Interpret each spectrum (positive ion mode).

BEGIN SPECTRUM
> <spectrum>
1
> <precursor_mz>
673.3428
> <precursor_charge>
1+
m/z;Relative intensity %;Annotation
215.179;100.00;C16H23+
257.190;72.80;C18H25O+
239.179;61.67;C18H23+
229.195;53.37;C17H25+
91.039;47.56;C3H7O3+
85.029;43.63;C4H5O2+
145.101;41.67;C11H13+
133.101;41.24;C10H13+
173.132;39.45;C13H17+
163.060;36.16;C6H11O5+
119.086;35.82;C9H11+
159.117;31.08;C12H15+
183.117;30.47;C14H15+
175.148;28.32;C13H19+
93.070;27.37;C7H9+
145.049;26.71;C6H9O4+
213.164;26.42;C16H21+
81.070;26.20;C6H9+
131.085;25.56;C10H11+
105.070;25.32;C8H9+
95.086;24.79;C7H11+
121.101;24.06;C9H13+
67.055;21.57;C5H7+
91.055;21.37;C7H7+
61.029;19.87;C2H5O2+
147.117;19.71;C11H15+
109.102;19.36;C8H13+
169.101;19.26;C13H13+
END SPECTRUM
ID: Tentative composition C33H53O14+. Observed at 1244 s.

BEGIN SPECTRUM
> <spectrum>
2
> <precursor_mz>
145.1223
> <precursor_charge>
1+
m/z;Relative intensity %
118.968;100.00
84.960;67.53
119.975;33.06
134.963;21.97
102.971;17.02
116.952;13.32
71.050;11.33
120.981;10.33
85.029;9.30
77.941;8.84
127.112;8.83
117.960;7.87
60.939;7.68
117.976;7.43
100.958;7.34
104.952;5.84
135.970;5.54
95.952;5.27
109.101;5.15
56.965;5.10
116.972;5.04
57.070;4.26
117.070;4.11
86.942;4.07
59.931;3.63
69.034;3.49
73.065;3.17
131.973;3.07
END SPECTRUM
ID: Ion C8H17O2+, likely [M+H]+ of C8H16O2; structure open. Some main peaks are unassigned, so the spectrum may be mixed. Observed at 1265 s.

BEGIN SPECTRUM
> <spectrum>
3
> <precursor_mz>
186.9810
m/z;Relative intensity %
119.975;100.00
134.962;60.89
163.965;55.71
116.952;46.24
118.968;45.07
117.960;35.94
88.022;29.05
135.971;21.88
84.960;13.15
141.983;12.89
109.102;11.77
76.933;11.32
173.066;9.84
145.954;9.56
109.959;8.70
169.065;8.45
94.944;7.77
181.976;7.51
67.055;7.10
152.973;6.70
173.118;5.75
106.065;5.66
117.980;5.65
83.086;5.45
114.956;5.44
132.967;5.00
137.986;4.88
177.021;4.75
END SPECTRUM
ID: Likely inorganic or metal-containing ion. Estimated probability 0.80. Observed at 1377 s.

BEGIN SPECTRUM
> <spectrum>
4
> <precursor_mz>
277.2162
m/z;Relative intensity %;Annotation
277.216;100.00;C18H29O2+ (precursor)
93.070;34.74;C7H9+
156.036;24.62;
81.070;20.67;C6H9+
105.070;20.52;C8H9+
133.101;18.75;C10H13+
67.055;18.12;C5H7+
207.138;17.63;C13H19O2+
193.122;17.29;C12H17O2+
147.117;17.15;C11H15+
121.101;16.75;C9H13+
119.086;16.59;C9H11+
69.070;16.39;C5H9+
107.086;15.98;C8H11+
175.112;15.38;C12H15O+
79.055;15.11;C6H7+
175.148;14.53;C13H19+
95.086;14.16;C7H11+
163.148;13.32;C12H19+
161.133;12.72;C12H17+
259.205;12.38;
91.055;11.86;C7H7+
217.195;11.52;C16H25+
149.133;10.83;C11H17+
135.117;10.82;C10H15+
161.096;9.00;C11H13O+
221.153;8.93;C14H21O2+
241.195;8.81;C18H25+
END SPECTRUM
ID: The ion is C18H29O2+. This scan alone may not settle the call. Estimated probability 0.97. Observed at 1271 s.

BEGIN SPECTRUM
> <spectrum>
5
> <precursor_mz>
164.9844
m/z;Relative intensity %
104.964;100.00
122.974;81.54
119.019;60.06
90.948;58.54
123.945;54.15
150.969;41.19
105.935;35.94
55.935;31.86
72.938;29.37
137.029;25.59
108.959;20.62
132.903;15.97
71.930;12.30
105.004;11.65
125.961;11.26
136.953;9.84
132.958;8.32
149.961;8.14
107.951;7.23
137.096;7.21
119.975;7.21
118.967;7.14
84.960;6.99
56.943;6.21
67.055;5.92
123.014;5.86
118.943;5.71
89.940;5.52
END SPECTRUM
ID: Likely inorganic or metal-containing ion. Estimated probability 0.80. Observed at 1309 s.

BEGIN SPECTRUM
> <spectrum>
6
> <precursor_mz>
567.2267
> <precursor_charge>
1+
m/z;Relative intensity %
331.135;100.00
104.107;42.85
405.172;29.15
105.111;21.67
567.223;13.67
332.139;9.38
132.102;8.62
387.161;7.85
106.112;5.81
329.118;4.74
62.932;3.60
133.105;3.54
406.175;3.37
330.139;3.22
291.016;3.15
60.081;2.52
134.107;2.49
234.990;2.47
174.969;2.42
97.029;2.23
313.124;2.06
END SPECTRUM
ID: By mass alone: 132.102 C6H14NO2+, 104.107 C5H14NO+. Possible markers: 104.107 (choline). Observed at 1287 s.

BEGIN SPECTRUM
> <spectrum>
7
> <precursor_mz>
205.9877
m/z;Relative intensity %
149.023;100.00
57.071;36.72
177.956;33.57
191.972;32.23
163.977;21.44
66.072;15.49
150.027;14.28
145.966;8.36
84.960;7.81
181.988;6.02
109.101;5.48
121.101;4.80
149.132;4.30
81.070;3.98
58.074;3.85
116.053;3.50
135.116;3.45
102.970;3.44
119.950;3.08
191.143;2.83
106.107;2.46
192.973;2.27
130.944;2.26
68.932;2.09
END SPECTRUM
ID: Mass differences fit C2H4 to 177.956, C2H2O to 163.977. Observed at 1228 s.

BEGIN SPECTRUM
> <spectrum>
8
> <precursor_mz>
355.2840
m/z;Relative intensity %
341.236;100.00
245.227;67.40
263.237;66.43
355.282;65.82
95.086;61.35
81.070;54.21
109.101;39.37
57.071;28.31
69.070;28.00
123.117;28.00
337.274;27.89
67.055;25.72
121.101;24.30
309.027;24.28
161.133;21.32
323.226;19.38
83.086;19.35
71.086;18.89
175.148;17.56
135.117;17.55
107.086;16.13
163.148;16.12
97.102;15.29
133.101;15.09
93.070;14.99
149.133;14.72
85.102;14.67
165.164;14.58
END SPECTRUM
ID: Mass differences fit H2O to 337.274. By mass alone: 165.164 C12H21+, 163.148 C12H19+, 149.133 C11H17+, 135.117 C10H15+, 133.101 C10H13+, 123.117 C9H15+, 121.101 C9H13+, 109.101 C8H13+, 107.086 C8H11+, 97.102 C7H13+, 95.086 C7H11+, 93.070 C7H9+, 85.102 C6H13+, 83.086 C6H11+, 81.070 C6H9+, 71.086 C5H11+, 69.070 C5H9+, 67.055 C5H7+, 57.071 C4H9+. Observed at 1347 s.

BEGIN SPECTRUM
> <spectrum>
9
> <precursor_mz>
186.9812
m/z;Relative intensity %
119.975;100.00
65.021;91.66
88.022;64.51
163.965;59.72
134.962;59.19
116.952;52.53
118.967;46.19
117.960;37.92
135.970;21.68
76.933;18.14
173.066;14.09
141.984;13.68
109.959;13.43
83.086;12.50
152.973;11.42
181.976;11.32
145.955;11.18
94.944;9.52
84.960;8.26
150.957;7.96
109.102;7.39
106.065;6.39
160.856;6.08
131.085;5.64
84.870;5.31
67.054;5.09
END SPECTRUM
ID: Likely inorganic or metal-containing ion. Estimated probability 0.65. Observed at 1310 s.

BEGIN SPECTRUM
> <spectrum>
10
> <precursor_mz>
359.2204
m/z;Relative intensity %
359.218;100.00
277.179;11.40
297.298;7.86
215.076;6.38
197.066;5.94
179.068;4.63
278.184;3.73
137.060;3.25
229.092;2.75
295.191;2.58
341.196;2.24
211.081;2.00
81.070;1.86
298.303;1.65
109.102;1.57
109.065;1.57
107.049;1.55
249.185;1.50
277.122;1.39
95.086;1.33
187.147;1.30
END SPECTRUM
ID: By mass alone: 109.102 C8H13+, 109.065 C7H9O+, 107.049 C7H7O+, 95.086 C7H11+, 81.070 C6H9+. Observed at 1246 s.

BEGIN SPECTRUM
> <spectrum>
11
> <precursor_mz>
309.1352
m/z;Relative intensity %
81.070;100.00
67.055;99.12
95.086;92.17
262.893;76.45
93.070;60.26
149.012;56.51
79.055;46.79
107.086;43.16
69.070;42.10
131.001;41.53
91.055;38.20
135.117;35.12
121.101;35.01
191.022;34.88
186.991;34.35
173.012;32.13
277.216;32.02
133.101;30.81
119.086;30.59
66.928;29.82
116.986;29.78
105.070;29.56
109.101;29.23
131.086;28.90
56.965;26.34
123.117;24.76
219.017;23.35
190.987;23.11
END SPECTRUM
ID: By mass alone: 135.117 C10H15+, 131.086 C10H11+, 123.117 C9H15+, 121.101 C9H13+, 119.086 C9H11+, 109.101 C8H13+, 107.086 C8H11+, 105.070 C8H9+, 95.086 C7H11+, 93.070 C7H9+, 91.055 C7H7+, 81.070 C6H9+, 79.055 C6H7+, 69.070 C5H9+, 67.055 C5H7+. Possible markers: 91.055 (benzyl or tropylium). Observed at 1328 s.

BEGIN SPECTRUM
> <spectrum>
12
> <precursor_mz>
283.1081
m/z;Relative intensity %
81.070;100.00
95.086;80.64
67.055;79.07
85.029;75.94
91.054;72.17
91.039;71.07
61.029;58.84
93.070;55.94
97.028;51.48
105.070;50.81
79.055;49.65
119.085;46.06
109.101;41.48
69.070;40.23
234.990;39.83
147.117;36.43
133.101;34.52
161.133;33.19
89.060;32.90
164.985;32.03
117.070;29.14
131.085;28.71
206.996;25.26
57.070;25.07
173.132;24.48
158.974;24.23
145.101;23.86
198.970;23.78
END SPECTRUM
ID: By mass alone: 173.132 C13H17+, 161.133 C12H17+, 147.117 C11H15+, 145.101 C11H13+, 133.101 C10H13+, 131.085 C10H11+, 119.085 C9H11+, 117.070 C9H9+, 109.101 C8H13+, 105.070 C8H9+, 97.028 C5H5O2+, 95.086 C7H11+, 93.070 C7H9+, 91.054 C7H7+, 91.039 C3H7O3+, 89.060 C4H9O2+, 85.029 C4H5O2+, 81.070 C6H9+, 79.055 C6H7+, 69.070 C5H9+, 67.055 C5H7+, 61.029 C2H5O2+, 57.070 C4H9+. Possible markers: 91.054 (benzyl or tropylium), 89.060 (polyethylene glycol unit). Observed at 1269 s.

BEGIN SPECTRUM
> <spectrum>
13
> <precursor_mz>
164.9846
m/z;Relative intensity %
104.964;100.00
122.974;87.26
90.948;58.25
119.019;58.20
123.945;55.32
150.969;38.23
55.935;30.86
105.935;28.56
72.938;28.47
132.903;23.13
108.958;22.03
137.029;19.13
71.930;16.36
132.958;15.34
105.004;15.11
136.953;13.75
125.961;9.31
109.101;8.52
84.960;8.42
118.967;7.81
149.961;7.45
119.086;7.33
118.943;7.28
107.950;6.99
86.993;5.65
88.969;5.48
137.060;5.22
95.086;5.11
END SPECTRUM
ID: Likely inorganic or metal-containing ion. Estimated probability 0.80. Observed at 1354 s.

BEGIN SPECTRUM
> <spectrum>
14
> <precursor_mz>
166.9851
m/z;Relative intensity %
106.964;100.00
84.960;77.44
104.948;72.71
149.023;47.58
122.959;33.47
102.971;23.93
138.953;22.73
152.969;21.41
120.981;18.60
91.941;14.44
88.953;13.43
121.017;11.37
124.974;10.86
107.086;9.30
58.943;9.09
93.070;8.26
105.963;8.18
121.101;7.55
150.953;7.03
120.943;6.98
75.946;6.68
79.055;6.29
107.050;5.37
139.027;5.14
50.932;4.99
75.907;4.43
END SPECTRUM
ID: Likely inorganic or metal-containing ion. Estimated probability 0.80. Observed at 1224 s.

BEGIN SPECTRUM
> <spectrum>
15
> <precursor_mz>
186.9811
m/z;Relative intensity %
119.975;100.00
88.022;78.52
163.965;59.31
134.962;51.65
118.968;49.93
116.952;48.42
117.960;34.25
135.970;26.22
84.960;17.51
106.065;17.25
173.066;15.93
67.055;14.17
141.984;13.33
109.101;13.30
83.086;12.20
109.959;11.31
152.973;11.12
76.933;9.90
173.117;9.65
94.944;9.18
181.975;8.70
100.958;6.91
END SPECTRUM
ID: Likely inorganic or metal-containing ion. Estimated probability 0.80. Observed at 1238 s.

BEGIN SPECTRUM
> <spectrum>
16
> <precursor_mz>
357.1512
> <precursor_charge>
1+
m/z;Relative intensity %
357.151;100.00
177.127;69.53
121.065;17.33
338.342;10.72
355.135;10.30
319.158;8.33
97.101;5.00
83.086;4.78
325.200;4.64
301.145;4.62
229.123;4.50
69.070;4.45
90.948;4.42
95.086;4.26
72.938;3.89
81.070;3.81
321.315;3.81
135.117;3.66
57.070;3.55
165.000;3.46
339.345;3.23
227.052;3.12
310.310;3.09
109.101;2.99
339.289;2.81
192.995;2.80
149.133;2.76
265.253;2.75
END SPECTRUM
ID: By mass alone: 135.117 C10H15+, 121.065 C8H9O+, 97.101 C7H13+, 95.086 C7H11+, 83.086 C6H11+, 81.070 C6H9+, 69.070 C5H9+, 57.070 C4H9+. Observed at 1383 s.

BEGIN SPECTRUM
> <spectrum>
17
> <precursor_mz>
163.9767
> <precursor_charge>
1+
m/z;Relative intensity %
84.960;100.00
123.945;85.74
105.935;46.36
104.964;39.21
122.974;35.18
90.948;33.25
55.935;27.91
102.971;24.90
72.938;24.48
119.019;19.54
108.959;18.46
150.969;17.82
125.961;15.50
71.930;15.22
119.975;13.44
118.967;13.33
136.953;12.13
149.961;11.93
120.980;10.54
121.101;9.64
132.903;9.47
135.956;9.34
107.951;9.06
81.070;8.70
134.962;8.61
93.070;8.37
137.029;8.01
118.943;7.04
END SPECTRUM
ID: Likely inorganic or metal-containing ion. Estimated probability 0.80. Observed at 1354 s.

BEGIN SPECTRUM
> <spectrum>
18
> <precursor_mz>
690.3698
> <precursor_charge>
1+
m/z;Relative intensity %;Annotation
215.180;100.00;C16H23+
257.190;87.70;C18H25O+
239.179;66.55;C18H23+
229.195;64.21;C17H25+
163.060;49.93;C6H11O5+
173.132;44.04;C13H17+
85.029;37.38;C4H5O2+
91.039;33.06;C3H7O3+
213.164;32.52;C16H21+
145.050;32.23;C6H9O4+
133.101;31.62;C10H13+
145.101;30.83;C11H13+
159.117;28.71;C12H15+
175.148;28.34;C13H19+
131.086;24.37;C10H11+
93.070;23.17;C7H9+
183.117;23.13;C14H15+
121.101;22.44;C9H13+
119.085;22.05;C9H11+
349.237;22.05;C21H33O4+
161.132;20.98;C12H17+
127.039;20.78;C6H7O3+
147.117;20.74;C11H15+
105.070;20.23;C8H9+
95.086;19.82;C7H11+
97.029;19.71;C5H5O2+
187.148;18.80;C14H19+
61.029;18.58;C2H5O2+
END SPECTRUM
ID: Tentative composition C33H56NO14+. Observed at 1244 s.

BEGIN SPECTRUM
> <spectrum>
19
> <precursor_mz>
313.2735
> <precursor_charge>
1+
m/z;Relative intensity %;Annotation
313.274;100.00;C19H37O3+ (precursor)
57.071;24.85;C4H9+
71.086;22.28;C5H11+
85.102;15.78;C6H13+
95.086;14.18;C7H11+
83.086;9.88;C6H11+
81.070;8.48;C6H9+
109.101;8.28;C8H13+
57.034;6.67;C3H5O+
257.247;6.03;C16H33O2+
69.070;5.57;C5H9+
97.102;5.04;C7H13+
123.117;4.31;C9H15+
239.237;3.81;C16H31O+
67.055;3.65;C5H7+
55.055;2.18;C4H7+
89.060;2.17;
137.132;1.97;C10H17+
103.076;1.85;C5H11O2+
111.117;1.49;C8H15+
99.117;1.35;C7H15+
72.089;0.95;
117.091;0.85;
125.133;0.81;
151.148;0.77;
275.258;0.74;
258.251;0.63;
113.132;0.62;
END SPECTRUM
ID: Probably MG 16:0, C19H38O4, as [M+H-H2O]+. Estimated probability 0.84. Observed at 1368 s.

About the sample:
Organism or sample type: Pavona decussata
Acquired on: ThermoTM Q-ExactiveTM mass spectrometer
Study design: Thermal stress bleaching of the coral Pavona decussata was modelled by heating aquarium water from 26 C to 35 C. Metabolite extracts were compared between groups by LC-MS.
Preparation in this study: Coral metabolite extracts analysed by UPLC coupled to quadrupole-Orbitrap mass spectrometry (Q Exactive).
Material: coral
Data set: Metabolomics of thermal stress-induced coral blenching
